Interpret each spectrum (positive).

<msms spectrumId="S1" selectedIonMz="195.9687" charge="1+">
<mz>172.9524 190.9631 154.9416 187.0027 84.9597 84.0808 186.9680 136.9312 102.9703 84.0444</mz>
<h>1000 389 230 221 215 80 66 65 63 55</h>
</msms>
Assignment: Likely inorganic or metal-containing ion. It comes off at 0.4 min.

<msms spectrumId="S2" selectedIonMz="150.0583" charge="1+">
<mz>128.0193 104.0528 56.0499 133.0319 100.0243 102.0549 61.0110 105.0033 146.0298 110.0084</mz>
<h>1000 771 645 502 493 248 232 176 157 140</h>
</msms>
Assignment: C5H11NO2S, seen as [M+H]+; assigned to Methionine, CSCCC(N)C(=O)O. Class: Carboxylic acids and derivatives. It comes off at 0.4 min.
Candidates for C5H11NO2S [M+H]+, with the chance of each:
- Methionine, CSCCC(N)C(=O)O, p=0.91
- other, p=0.09

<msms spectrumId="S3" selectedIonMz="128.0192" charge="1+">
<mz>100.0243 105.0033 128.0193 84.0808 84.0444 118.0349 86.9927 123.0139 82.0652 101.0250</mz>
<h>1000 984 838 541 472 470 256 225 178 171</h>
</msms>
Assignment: Reads as magnesium adduct ion (MgC3H6NO3+). It comes off at 0.4 min.

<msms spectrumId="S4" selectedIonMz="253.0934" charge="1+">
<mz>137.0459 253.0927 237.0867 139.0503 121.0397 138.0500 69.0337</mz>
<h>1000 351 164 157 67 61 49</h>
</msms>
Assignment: Tentatively Deoxyinosine, O=c1[nH]cnc2c1ncn2C1CC(O)C(CO)O1 or a related isomer (C10H12N4O4, [M+H]+). It comes off at 0.4 min.
Candidates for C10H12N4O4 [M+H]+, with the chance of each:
- Deoxyinosine, O=c1[nH]cnc2c1ncn2C1CC(O)C(CO)O1, p=0.17
- O=c1[nH]cnc2c1ncn2C1COC(CO)C1O, p=0.03
- other, p=0.80

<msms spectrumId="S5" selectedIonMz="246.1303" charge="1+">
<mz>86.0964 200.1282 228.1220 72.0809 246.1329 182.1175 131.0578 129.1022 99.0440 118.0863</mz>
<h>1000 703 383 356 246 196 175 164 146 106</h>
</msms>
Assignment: Small ions: 118.0863 C5H12NO2+, 86.0964 C5H12N+, 72.0809 C4H10N+. Often a marker: 86.0964 (leucine or isoleucine immonium); isomers are possible. It comes off at 0.5 min.

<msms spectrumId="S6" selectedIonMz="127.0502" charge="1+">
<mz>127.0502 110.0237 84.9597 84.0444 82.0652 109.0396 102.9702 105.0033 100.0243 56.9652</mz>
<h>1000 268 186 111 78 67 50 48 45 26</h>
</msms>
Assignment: Peaks explained: 110.0237 C5H4NO2+, 109.0396 C5H5N2O+, 84.0444 C4H6NO+. Tentatively Thymine, Cc1cnc(O)nc1O or a related isomer (C5H6N2O2, [M+H]+). Class: Diazines. It comes off at 0.5 min.
Candidates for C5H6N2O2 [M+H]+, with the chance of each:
- Thymine, Cc1cnc(O)nc1O, p=0.33
- other, p=0.67

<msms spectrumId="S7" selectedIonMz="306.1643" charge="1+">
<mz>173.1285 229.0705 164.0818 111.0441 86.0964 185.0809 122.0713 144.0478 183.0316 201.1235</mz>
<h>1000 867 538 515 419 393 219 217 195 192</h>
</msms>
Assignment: C12H24N3O6+; most likely C12H23N3O6 as [M+H]+. No structure assigned. A better scan would help confirm this. It comes off at 0.5 min.

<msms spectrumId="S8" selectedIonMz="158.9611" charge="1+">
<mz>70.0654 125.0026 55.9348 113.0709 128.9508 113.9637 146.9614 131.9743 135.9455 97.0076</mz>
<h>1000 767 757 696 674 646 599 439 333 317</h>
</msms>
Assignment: Reads as iron adduct ion (FeC3H5NO3+). A better scan would help confirm this. It comes off at 0.5 min.

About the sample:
Organism: Mus musculus
Acquired on: Q-Exactive
Preparation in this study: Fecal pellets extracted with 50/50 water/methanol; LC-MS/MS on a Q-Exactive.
This injection: dose: 8 weeks; medium: high-fat diet; latitude and longitude as deposited: 32.84 N, 117.26 W; time: collection 14; setting: In chamber; treatment: intermittent hypoxia (IHH); extract: 50/50 water/methanol; material: feces; genotype: LDLR knockout; cage: 1
Project: Mouse Fecal Metabolites
